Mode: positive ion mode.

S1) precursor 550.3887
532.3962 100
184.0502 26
Best ion formula, uncertain: C28H57NO7P+. Much of the strong signal is not assigned to this ion. Eluted at 566 s.

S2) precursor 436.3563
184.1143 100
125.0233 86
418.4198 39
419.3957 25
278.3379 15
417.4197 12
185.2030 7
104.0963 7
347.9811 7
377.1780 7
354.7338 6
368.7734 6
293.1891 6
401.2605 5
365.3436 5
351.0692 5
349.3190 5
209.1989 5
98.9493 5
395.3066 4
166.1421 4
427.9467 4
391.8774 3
Best ion formula, uncertain: C23H51NO4P+. A better scan would help confirm this. Much of the strong signal is not assigned to this ion. Eluted at 566 s.

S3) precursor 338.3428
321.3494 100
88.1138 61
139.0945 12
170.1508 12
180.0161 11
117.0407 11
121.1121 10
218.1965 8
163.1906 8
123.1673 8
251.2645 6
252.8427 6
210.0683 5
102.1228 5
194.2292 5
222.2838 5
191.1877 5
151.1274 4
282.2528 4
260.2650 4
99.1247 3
The ion is C22H44NO+. A better scan would help confirm this. Much of the strong signal is not assigned to this ion. Eluted at 571 s.

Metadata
Species: Homo sapiens
Acquired on: LTQ Orbitrap Velos
Sample metadata: material: cells; time: 48 h; treatment: viral protein NSP5 plasmid; strain: HEK293T
Study: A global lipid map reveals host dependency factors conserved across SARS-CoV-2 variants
